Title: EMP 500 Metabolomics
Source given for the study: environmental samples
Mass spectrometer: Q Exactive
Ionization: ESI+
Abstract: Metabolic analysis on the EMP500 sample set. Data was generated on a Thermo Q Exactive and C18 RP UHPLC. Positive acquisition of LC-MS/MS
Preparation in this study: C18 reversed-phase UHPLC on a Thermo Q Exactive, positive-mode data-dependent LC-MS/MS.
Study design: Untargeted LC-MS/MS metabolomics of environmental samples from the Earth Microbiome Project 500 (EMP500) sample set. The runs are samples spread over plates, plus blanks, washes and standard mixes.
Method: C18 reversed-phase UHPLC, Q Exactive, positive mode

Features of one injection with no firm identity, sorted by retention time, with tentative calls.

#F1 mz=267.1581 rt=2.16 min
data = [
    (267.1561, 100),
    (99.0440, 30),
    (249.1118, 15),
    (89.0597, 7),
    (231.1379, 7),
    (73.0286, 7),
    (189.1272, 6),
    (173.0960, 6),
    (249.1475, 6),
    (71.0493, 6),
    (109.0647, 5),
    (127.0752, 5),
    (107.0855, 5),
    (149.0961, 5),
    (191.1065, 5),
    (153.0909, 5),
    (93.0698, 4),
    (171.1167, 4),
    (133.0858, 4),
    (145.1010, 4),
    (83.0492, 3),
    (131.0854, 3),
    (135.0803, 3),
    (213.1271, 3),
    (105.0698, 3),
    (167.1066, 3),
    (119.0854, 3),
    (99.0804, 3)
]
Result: Losses from the precursor: H2O to 249.1475, 2 H2O to 231.1379, 3 H2O to 213.1271. Fragments with one fitting formula: 149.0961 C10H13O+, 145.1010 C11H13+, 131.0854 C10H11+, 119.0854 C9H11+, 107.0855 C8H11+, 105.0698 C8H9+, 93.0698 C7H9+, 89.0597 C4H9O2+, 83.0492 C5H7O+, 73.0286 C3H5O2+, 71.0493 C4H7O+. Often a marker: 89.0597 (polyethylene glycol unit); isomers are possible.

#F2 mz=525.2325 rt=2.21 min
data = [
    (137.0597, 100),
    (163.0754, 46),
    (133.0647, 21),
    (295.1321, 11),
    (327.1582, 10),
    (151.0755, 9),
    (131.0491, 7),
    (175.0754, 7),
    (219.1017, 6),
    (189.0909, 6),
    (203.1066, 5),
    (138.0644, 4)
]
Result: [M+H]+ of C26H36O11; a weak lead is Secoisolariciresinol monoglucoside, COc1cc(CC(CO)C(COC2OC(CO)C(O)C(O)C2O)Cc2ccc(O)c(OC)c2)ccc1O or something close to it. Class: Lignan glycosides.
Peaks: 131.0491 = C9H7O+ | 133.0647 = C9H9O+ | 137.0597 = C8H9O2+ | 151.0755 = C9H11O2+ | 163.0754 = C10H11O2+ | 175.0754 = C11H11O2+ | 189.0909 = C12H13O2+ | 203.1066 = C13H15O2+ | 219.1017 = C13H15O3+ | 327.1582 = C20H23O4+
Chance of each structure for C26H36O11 [M+H]+: Secoisolariciresinol monoglucoside, COc1cc(CC(CO)C(COC2OC(CO)C(O)C(O)C2O)Cc2ccc(O)c(OC)c2)ccc1O 0.27 | not listed 0.73

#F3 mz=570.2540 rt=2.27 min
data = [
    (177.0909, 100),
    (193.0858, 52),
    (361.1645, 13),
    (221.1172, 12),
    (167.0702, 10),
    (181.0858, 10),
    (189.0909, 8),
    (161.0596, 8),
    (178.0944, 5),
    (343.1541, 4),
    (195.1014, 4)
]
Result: [M+NH4]+ of C27H36O12; a weak lead is COc1cc(C2Oc3c(OC)cc(CCCO)cc3C2COC2OC(CO)C(O)C(O)C2O)cc(OC)c1O or something close to it. Class: 2-arylbenzofuran flavonoids.
Peaks: 161.0596 = C10H9O2+ | 167.0702 = C9H11O3+ | 177.0909 = C11H13O2+ | 181.0858 = C10H13O3+ | 189.0909 = C12H13O2+ | 193.0858 = C11H13O3+ | 195.1014 = C11H15O3+ | 221.1172 = C13H17O3+ | 343.1541 = C20H23O5+ | 361.1645 = C20H25O6+
Chance of each structure for C27H36O12 [M+NH4]+: COc1cc(C2Oc3c(OC)cc(CCCO)cc3C2COC2OC(CO)C(O)C(O)C2O)cc(OC)c1O 0.25 | not listed 0.75

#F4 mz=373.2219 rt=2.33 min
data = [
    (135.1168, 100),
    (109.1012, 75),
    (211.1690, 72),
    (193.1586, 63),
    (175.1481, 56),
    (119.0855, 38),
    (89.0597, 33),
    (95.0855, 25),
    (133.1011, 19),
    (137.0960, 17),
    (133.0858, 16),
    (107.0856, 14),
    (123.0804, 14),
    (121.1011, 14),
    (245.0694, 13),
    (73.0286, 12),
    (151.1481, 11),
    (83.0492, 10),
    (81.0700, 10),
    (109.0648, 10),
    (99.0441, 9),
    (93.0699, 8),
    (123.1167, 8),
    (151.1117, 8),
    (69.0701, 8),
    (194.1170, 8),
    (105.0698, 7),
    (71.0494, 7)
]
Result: Ion C19H33O7+, likely [M+H]+ of C19H32O7; structure open. Class: Fatty Acyls.
Peaks: 69.0701 = C5H9+ | 71.0494 = C4H7O+ | 73.0286 = C3H5O2+ | 81.0700 = C6H9+ | 83.0492 = C5H7O+ | 89.0597 = C4H9O2+ | 93.0699 = C7H9+ | 95.0855 = C7H11+ | 99.0441 = C5H7O2+ | 105.0698 = C8H9+ | 107.0856 = C8H11+ | 109.0648 = C7H9O+ | 109.1012 = C8H13+ | 119.0855 = C9H11+ | 121.1011 = C9H13+ | 123.0804 = C8H11O+ | 123.1167 = C9H15+ | 133.0858 = C6H13O3+ | 133.1011 = C10H13+ | 135.1168 = C10H15+ | 137.0960 = C9H13O+ | 151.1117 = C10H15O+ | 151.1481 = C11H19+ | 175.1481 = C13H19+ | 193.1586 = C13H21O+ | 211.1690 = C13H23O2+
Chance of each structure for C19H32O7 [M+H]+: CC1=CC(=O)CC(C)(C)C1CCC(C)OC1OC(CO)C(O)C(O)C1O 0.12 | not listed 0.88

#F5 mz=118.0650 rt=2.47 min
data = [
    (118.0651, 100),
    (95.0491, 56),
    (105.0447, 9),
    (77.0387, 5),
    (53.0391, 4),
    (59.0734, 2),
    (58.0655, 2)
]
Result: Ion formula probably C8H8N+.

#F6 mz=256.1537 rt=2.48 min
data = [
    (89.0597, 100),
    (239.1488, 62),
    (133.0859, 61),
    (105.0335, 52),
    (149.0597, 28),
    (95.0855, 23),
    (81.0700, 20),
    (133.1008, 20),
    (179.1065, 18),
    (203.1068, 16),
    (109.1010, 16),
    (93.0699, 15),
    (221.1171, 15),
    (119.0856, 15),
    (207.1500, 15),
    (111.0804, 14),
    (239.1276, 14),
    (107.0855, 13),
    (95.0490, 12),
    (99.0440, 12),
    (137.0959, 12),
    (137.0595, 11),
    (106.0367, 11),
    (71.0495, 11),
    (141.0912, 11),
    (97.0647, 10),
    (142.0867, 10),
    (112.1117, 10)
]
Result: Ion C13H22NO4+, likely [M+NH4]+ of C13H18O4; structure open. This scan alone may not settle the call.
Peaks: 71.0495 = C4H7O+ | 81.0700 = C6H9+ | 89.0597 = C4H9O2+ | 93.0699 = C7H9+ | 95.0490 = C6H7O+ | 95.0855 = C7H11+ | 97.0647 = C6H9O+ | 99.0440 = C5H7O2+ | 105.0335 = C7H5O+ | 107.0855 = C8H11+ | 109.1010 = C8H13+ | 111.0804 = C7H11O+ | 119.0856 = C9H11+ | 133.0859 = C6H13O3+ | 133.1008 = C10H13+ | 137.0595 = C8H9O2+ | 137.0959 = C9H13O+ | 141.0912 = C8H13O2+ | 179.1065 = C11H15O2+ | 203.1068 = C13H15O2+ | 221.1171 = C13H17O3+ | 239.1276 = C13H19O4+

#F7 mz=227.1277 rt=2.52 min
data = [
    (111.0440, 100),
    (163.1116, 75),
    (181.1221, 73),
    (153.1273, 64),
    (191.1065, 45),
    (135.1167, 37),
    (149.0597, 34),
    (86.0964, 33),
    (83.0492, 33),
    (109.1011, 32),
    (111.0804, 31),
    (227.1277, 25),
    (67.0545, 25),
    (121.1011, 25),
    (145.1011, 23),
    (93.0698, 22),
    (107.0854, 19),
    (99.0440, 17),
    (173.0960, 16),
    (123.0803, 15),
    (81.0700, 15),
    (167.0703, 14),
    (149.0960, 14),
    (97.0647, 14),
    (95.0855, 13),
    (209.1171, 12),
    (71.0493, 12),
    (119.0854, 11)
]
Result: Losses from the precursor: 2 H2O to 191.1065, CH2O2 to 181.1221, CH2O2 + H2O to 163.1116, C2H2O3 to 153.1273. Fragments with one fitting formula: 135.1167 C10H15+, 121.1011 C9H13+, 119.0854 C9H11+, 111.0804 C7H11O+, 111.0440 C6H7O2+, 109.1011 C8H13+, 107.0854 C8H11+, 99.0440 C5H7O2+, 95.0855 C7H11+, 93.0698 C7H9+, 86.0964 C5H12N+, 83.0492 C5H7O+, 81.0700 C6H9+, 71.0493 C4H7O+, 67.0545 C5H7+. Often a marker: 86.0964 (leucine or isoleucine immonium); isomers are possible.

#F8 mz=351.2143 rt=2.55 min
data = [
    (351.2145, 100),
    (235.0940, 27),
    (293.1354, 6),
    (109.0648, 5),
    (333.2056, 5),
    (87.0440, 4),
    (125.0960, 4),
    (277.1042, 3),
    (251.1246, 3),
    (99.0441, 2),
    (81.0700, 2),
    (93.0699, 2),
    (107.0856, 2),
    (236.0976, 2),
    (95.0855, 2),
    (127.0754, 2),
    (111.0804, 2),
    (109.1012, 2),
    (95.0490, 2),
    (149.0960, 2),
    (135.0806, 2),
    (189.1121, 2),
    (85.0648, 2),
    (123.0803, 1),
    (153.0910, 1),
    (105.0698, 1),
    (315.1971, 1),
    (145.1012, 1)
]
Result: Ion formula probably C18H32NaO5+.
Peaks: 81.0700 = C6H9+ | 85.0648 = C5H9O+ | 87.0440 = C4H7O2+ | 93.0699 = C7H9+ | 95.0490 = C6H7O+ | 95.0855 = C7H11+ | 99.0441 = C5H7O2+ | 105.0698 = C8H9+ | 107.0856 = C8H11+ | 109.0648 = C7H9O+ | 109.1012 = C8H13+ | 111.0804 = C7H11O+ | 123.0803 = C8H11O+ | 125.0960 = C8H13O+ | 127.0754 = C7H11O2+ | 135.0806 = C9H11O+ | 145.1012 = C11H13+ | 149.0960 = C10H13O+ | 153.0910 = C9H13O2+ | 189.1121 = C9H17O4+ | 235.0940 = C11H16NaO4+ | 251.1246 = C12H20NaO4+ | 293.1354 = C14H22NaO5+ | 351.2145 = C18H32NaO5+ precursor

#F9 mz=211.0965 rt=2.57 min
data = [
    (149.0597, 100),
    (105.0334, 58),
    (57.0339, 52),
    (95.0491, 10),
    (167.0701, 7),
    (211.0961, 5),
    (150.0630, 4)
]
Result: Tentatively 2-(2-Hydroxyethoxy)ethyl benzoate, O=C(OCCOCCO)c1ccccc1 (C11H14O4, [M+H]+). Class: Benzene and substituted derivatives.
Peaks: 57.0339 = C3H5O+ | 95.0491 = C6H7O+ | 105.0334 = C7H5O+ | 149.0597 = C9H9O2+ | 167.0701 = C9H11O3+ | 211.0961 = C11H15O4+ precursor
Chance of each structure for C11H14O4 [M+H]+: 2-(2-Hydroxyethoxy)ethyl benzoate, O=C(OCCOCCO)c1ccccc1 0.63 | not listed 0.37

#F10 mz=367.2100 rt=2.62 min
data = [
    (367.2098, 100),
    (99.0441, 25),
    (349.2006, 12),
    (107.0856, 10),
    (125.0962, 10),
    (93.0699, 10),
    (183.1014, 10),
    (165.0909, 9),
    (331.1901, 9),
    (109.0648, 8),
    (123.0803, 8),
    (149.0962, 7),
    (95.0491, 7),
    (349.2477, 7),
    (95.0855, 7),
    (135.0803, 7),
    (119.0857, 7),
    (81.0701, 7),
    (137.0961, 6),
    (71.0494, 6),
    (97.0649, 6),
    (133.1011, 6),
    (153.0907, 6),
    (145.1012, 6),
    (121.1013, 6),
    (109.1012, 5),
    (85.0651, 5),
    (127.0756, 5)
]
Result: Ion C20H31O6+, likely [M+H]+ of C20H30O6; structure open.
Peaks: 71.0494 = C4H7O+ | 81.0701 = C6H9+ | 85.0651 = C5H9O+ | 93.0699 = C7H9+ | 95.0491 = C6H7O+ | 95.0855 = C7H11+ | 97.0649 = C6H9O+ | 99.0441 = C5H7O2+ | 107.0856 = C8H11+ | 109.0648 = C7H9O+ | 109.1012 = C8H13+ | 119.0857 = C9H11+ | 121.1013 = C9H13+ | 123.0803 = C8H11O+ | 125.0962 = C8H13O+ | 127.0756 = C7H11O2+ | 133.1011 = C10H13+ | 135.0803 = C9H11O+ | 137.0961 = C9H13O+ | 145.1012 = C11H13+ | 149.0962 = C10H13O+ | 153.0907 = C9H13O2+ | 165.0909 = C10H13O2+ | 183.1014 = C10H15O3+ | 331.1901 = C20H27O4+ | 349.2006 = C20H29O5+ | 367.2098 = C20H31O6+ precursor

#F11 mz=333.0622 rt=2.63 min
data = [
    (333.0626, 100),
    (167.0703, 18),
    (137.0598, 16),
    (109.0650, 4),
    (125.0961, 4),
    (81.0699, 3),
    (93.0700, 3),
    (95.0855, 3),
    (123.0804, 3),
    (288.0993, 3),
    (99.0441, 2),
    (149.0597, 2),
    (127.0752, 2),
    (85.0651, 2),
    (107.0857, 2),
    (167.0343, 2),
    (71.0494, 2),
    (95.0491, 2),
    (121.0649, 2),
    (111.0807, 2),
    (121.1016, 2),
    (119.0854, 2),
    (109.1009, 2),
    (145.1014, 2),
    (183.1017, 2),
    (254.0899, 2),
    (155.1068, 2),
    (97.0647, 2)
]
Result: Likely Sulfadimethoxine, COc1cc(NS(=O)(=O)c2ccc(N)cc2)nc(OC)n1 or a close isomer (C12H14N4O4S, [M+Na]+). This ion alone may not settle the call.
Peaks: 71.0494 = C4H7O+ | 81.0699 = C6H9+ | 85.0651 = C5H9O+ | 93.0700 = C7H9+ | 95.0491 = C6H7O+ | 95.0855 = C7H11+ | 97.0647 = C6H9O+ | 99.0441 = C5H7O2+ | 107.0857 = C8H11+ | 109.0650 = C7H9O+ | 109.1009 = C8H13+ | 111.0807 = C7H11O+ | 119.0854 = C9H11+ | 121.0649 = C8H9O+ | 121.1016 = C9H13+ | 123.0804 = C8H11O+ | 125.0961 = C8H13O+ | 127.0752 = C7H11O2+ | 137.0598 = C8H9O2+ | 149.0597 = C9H9O2+ | 167.0703 = C9H11O3+ | 183.1017 = C11H14NNa+• | 254.0899 = C12H13N3NaO2+ | 333.0626 = C12H14N4NaO4S+ precursor

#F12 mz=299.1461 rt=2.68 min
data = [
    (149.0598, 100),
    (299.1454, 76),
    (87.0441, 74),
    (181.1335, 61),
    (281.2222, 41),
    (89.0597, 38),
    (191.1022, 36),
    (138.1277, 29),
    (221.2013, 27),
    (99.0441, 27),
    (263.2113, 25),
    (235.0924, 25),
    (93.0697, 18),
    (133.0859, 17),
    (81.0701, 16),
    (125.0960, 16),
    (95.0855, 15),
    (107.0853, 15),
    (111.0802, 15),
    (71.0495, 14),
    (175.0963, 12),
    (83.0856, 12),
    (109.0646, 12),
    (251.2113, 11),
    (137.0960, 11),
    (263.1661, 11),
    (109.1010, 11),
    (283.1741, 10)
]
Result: Fragments with one fitting formula: 138.1277 C9H16N+, 137.0960 C9H13O+, 133.0859 C6H13O3+, 109.1010 C8H13+, 107.0853 C8H11+, 99.0441 C5H7O2+, 95.0855 C7H11+, 93.0697 C7H9+, 89.0597 C4H9O2+, 87.0441 C4H7O2+, 83.0856 C6H11+, 81.0701 C6H9+, 71.0495 C4H7O+. Often a marker: 133.0859 (polyethylene glycol unit), 89.0597 (polyethylene glycol unit); isomers are possible.

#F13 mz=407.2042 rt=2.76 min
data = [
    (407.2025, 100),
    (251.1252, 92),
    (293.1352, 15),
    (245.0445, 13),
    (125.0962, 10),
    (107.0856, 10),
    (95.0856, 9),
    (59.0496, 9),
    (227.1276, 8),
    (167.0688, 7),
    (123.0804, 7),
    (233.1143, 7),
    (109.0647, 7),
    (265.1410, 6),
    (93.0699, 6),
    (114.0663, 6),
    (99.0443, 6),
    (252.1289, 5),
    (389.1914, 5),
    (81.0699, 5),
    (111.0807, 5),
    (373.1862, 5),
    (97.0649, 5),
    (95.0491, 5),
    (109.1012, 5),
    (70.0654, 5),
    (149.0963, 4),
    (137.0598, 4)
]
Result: Ion C20H32NaO7+, likely [M+Na]+ of C20H32O7; structure open. This scan alone may not settle the call.
Peaks: 59.0496 = C3H7O+ | 81.0699 = C6H9+ | 93.0699 = C7H9+ | 95.0491 = C6H7O+ | 95.0856 = C7H11+ | 97.0649 = C6H9O+ | 99.0443 = C5H7O2+ | 107.0856 = C8H11+ | 109.0647 = C7H9O+ | 109.1012 = C8H13+ | 111.0807 = C7H11O+ | 123.0804 = C8H11O+ | 125.0962 = C8H13O+ | 137.0598 = C8H9O2+ | 149.0963 = C10H13O+ | 227.1276 = C12H19O4+ | 233.1143 = C12H18NaO3+ | 251.1252 = C12H20NaO4+ | 265.1410 = C13H22NaO4+ | 293.1352 = C14H22NaO5+ | 389.1914 = C20H30NaO6+ | 407.2025 = C20H32NaO7+ precursor

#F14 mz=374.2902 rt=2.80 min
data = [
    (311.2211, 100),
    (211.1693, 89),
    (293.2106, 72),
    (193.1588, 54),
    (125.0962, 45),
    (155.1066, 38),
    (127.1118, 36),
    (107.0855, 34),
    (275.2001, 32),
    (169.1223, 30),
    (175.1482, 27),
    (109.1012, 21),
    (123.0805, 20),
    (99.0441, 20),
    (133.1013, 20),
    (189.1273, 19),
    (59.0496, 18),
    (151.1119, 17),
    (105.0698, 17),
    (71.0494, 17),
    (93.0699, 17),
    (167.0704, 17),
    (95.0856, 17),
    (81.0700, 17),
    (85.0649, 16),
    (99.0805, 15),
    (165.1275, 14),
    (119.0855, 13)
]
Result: Ion formula probably C20H40NO5+. This scan alone may not settle the call.
Peaks: 59.0496 = C3H7O+ | 71.0494 = C4H7O+ | 81.0700 = C6H9+ | 85.0649 = C5H9O+ | 93.0699 = C7H9+ | 95.0856 = C7H11+ | 99.0441 = C5H7O2+ | 99.0805 = C6H11O+ | 105.0698 = C8H9+ | 107.0855 = C8H11+ | 109.1012 = C8H13+ | 119.0855 = C9H11+ | 123.0805 = C8H11O+ | 125.0962 = C8H13O+ | 127.1118 = C8H15O+ | 133.1013 = C10H13+ | 151.1119 = C10H15O+ | 155.1066 = C9H15O2+ | 165.1275 = C11H17O+ | 167.0704 = C9H11O3+ | 169.1223 = C10H17O2+ | 175.1482 = C13H19+ | 189.1273 = C13H17O+ | 193.1588 = C13H21O+ | 211.1693 = C13H23O2+ | 275.2001 = C18H27O2+ | 293.2106 = C18H29O3+ | 311.2211 = C18H31O4+

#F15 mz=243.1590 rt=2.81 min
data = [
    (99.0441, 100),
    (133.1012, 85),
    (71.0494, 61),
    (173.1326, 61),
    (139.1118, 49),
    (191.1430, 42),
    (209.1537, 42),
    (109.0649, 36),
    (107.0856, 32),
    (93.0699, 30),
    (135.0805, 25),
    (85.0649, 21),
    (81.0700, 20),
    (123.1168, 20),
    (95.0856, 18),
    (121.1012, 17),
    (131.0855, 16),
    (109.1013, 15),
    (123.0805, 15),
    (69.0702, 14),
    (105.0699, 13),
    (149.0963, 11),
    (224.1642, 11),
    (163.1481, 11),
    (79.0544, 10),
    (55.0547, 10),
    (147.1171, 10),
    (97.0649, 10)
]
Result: Ion C13H23O4+, likely [M+H]+ of C13H22O4; structure open.
Peaks: 55.0547 = C4H7+ | 69.0702 = C5H9+ | 71.0494 = C4H7O+ | 79.0544 = C6H7+ | 81.0700 = C6H9+ | 85.0649 = C5H9O+ | 93.0699 = C7H9+ | 95.0856 = C7H11+ | 97.0649 = C6H9O+ | 99.0441 = C5H7O2+ | 105.0699 = C8H9+ | 107.0856 = C8H11+ | 109.0649 = C7H9O+ | 109.1013 = C8H13+ | 121.1012 = C9H13+ | 123.0805 = C8H11O+ | 123.1168 = C9H15+ | 131.0855 = C10H11+ | 133.1012 = C10H13+ | 139.1118 = C9H15O+ | 147.1171 = C11H15+ | 149.0963 = C10H13O+ | 163.1481 = C12H19+

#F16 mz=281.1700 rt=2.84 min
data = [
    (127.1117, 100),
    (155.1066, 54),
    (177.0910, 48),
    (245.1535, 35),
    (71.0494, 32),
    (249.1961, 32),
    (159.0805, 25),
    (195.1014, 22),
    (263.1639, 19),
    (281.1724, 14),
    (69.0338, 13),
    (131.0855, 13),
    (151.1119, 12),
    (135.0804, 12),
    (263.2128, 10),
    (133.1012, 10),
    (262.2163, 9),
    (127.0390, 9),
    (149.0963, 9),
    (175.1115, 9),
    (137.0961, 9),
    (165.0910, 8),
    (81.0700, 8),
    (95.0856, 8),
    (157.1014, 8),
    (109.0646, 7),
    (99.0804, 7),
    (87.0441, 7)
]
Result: Fragments with one fitting formula: 151.1119 C10H15O+, 149.0963 C10H13O+, 137.0961 C9H13O+, 135.0804 C9H11O+, 133.1012 C10H13+, 131.0855 C10H11+, 127.1117 C8H15O+, 99.0804 C6H11O+, 95.0856 C7H11+, 87.0441 C4H7O2+, 81.0700 C6H9+, 71.0494 C4H7O+, 69.0338 C4H5O+.

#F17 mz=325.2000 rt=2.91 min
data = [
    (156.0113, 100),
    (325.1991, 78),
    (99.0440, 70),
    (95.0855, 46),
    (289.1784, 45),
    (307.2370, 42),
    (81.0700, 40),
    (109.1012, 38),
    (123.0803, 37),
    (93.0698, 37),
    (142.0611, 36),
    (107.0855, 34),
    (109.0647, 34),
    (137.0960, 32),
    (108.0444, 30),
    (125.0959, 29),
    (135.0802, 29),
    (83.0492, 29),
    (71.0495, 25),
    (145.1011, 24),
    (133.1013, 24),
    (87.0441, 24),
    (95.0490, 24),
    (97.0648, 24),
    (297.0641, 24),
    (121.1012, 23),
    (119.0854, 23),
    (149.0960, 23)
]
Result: The ion is C18H29O5+. This scan alone may not settle the call.
Peaks: 71.0495 = C4H7O+ | 81.0700 = C6H9+ | 83.0492 = C5H7O+ | 87.0441 = C4H7O2+ | 93.0698 = C7H9+ | 95.0490 = C6H7O+ | 95.0855 = C7H11+ | 97.0648 = C6H9O+ | 99.0440 = C5H7O2+ | 107.0855 = C8H11+ | 109.0647 = C7H9O+ | 109.1012 = C8H13+ | 119.0854 = C9H11+ | 121.1012 = C9H13+ | 123.0803 = C8H11O+ | 125.0959 = C8H13O+ | 133.1013 = C10H13+ | 135.0802 = C9H11O+ | 137.0960 = C9H13O+ | 145.1011 = C11H13+ | 149.0960 = C10H13O+ | 289.1784 = C18H25O3+ | 325.1991 = C18H29O5+ precursor

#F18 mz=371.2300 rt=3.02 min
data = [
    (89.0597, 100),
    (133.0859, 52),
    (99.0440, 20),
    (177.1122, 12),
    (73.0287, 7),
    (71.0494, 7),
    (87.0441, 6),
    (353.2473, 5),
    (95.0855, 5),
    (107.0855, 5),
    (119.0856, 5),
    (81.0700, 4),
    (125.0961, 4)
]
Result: Tentatively Octaethylene glycol, OCCOCCOCCOCCOCCOCCOCCOCCO (C16H34O9, [M+H]+). Class: Organooxygen compounds.
Peaks: 71.0494 = C4H7O+ | 73.0287 = C3H5O2+ | 81.0700 = C6H9+ | 87.0441 = C4H7O2+ | 89.0597 = C4H9O2+ | 95.0855 = C7H11+ | 99.0440 = C5H7O2+ | 107.0855 = C8H11+ | 119.0856 = C9H11+ | 125.0961 = C8H13O+ | 133.0859 = C6H13O3+ | 177.1122 = C8H17O4+
Chance of each structure for C16H34O9 [M+H]+: Octaethylene glycol, OCCOCCOCCOCCOCCOCCOCCOCCO 0.64 | not listed 0.36

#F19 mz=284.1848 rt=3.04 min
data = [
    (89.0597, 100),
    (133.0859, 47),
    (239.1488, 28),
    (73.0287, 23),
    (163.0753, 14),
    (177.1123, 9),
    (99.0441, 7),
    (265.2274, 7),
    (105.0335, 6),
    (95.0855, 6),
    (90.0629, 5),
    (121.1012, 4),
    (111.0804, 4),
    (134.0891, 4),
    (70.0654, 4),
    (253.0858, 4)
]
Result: Ion formula probably C15H26NO4+. This scan alone may not settle the call.
Peaks: 73.0287 = C3H5O2+ | 95.0855 = C7H11+ | 99.0441 = C5H7O2+ | 105.0335 = C7H5O+ | 111.0804 = C7H11O+ | 121.1012 = C9H13+
